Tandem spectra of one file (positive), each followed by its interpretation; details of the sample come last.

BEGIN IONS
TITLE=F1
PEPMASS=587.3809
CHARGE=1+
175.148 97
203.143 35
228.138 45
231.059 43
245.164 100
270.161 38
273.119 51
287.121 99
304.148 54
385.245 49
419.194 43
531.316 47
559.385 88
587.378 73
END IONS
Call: Formula: undetermined. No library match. tR 10.8 min.

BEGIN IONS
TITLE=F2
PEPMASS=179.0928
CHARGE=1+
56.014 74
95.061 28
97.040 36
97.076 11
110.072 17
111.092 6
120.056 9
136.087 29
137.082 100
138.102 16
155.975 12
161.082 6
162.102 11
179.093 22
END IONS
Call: Fragments with one fitting formula: 161.082 C8H9N4+, 137.082 C6H9N4+, 136.087 C7H10N3+, 120.056 C6H6N3+, 111.092 C6H11N2+, 110.072 C5H8N3+, 97.076 C5H9N2+, 97.040 C4H5N2O+, 95.061 C5H7N2+. Commonly read as 110.072 (histidine immonium), though other structures fit. Formula: undetermined. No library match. tR 10.8 min.

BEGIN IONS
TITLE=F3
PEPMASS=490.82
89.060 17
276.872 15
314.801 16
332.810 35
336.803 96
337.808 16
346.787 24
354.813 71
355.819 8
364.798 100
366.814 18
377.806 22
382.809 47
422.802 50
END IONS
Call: Likely inorganic or metal-containing ion. Estimated probability 0.80. tR 10.8 min.

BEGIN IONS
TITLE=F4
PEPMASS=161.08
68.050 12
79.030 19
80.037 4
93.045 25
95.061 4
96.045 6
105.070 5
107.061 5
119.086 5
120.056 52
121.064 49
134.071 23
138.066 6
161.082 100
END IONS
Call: Fragments with one fitting formula: 107.061 C6H7N2+, 96.045 C5H6NO+, 95.061 C5H7N2+, 93.045 C5H5N2+, 79.030 C4H3N2+. Formula: undetermined. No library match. tR 10.8 min.

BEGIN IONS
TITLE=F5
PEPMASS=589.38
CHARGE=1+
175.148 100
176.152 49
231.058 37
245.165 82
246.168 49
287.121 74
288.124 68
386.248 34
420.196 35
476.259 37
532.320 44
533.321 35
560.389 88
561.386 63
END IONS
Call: Formula: undetermined. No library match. tR 10.8 min.

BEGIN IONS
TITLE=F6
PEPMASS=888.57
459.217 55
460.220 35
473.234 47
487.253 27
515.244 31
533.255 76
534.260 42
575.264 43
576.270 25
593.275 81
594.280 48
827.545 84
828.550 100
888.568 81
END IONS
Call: Likely formula C55H74N4O6 ([M+H]+, ion C55H75N4O6+). The selected precursor is its M+1 isotope peak. Estimated probability 0.78. tR 10.8 min.

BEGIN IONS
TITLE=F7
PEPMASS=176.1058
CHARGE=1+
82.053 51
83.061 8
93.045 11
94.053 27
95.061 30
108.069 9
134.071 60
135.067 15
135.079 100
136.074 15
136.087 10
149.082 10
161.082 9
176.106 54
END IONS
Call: Fragments with one fitting formula: 161.082 C8H9N4+, 149.082 C7H9N4+, 136.087 C7H10N3+, 135.067 C6H7N4+, 134.071 C7H8N3+. Formula: undetermined. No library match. tR 10.9 min.

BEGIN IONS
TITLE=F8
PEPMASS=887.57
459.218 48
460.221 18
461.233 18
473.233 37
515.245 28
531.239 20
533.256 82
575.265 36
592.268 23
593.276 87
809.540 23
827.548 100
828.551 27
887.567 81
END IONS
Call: Formula: undetermined. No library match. tR 10.9 min.

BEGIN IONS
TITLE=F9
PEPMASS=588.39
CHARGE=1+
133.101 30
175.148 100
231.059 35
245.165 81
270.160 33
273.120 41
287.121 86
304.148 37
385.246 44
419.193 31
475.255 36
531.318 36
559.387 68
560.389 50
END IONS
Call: Fragments with one fitting formula: 133.101 C10H13+. Formula: undetermined. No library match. tR 10.9 min.

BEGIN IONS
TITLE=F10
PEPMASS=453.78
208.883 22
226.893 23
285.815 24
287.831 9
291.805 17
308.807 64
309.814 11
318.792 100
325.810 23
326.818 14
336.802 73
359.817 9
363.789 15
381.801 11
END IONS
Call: Likely inorganic or metal-containing ion. Estimated probability 0.80. tR 10.9 min.

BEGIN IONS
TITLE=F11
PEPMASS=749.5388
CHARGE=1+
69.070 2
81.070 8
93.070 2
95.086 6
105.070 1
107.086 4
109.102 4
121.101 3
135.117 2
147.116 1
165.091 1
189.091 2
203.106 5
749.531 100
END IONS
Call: Fragments with one fitting formula: 135.117 C10H15+, 109.102 C8H13+, 107.086 C8H11+, 105.070 C8H9+, 95.086 C7H11+, 93.070 C7H9+, 81.070 C6H9+, 69.070 C5H9+. Formula: undetermined. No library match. tR 10.9 min.

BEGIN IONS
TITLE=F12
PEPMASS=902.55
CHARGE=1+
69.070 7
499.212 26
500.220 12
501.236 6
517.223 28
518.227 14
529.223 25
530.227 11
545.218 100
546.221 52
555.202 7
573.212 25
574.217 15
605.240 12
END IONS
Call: Likely formula C55H72N4O7 ([M+H]+, ion C55H73N4O7+). The selected precursor is its M+1 isotope peak. Estimated probability 0.82. tR 10.9 min.

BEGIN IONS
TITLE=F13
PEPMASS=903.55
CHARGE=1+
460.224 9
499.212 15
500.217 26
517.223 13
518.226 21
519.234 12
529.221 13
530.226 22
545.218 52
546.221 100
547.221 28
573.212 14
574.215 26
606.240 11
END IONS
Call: Formula: undetermined. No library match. tR 11.0 min.

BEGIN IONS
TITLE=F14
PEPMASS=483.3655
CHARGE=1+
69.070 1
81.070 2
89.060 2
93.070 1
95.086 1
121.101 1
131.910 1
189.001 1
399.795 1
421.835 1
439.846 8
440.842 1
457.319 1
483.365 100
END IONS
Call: Fragments with one fitting formula: 93.070 C7H9+, 89.060 C4H9O2+, 81.070 C6H9+, 69.070 C5H9+. Commonly read as 89.060 (polyethylene glycol unit), though other structures fit. Formula: undetermined. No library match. tR 11.0 min.

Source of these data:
Source: Euphorbiaceae
Mass spectrometer: Q-Exactive Plus
Preparation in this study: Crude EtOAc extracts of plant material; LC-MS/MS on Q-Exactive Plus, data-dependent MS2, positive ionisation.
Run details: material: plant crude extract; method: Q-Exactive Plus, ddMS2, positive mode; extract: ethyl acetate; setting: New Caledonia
Project: New Caledonian Euphorbiaceae part2
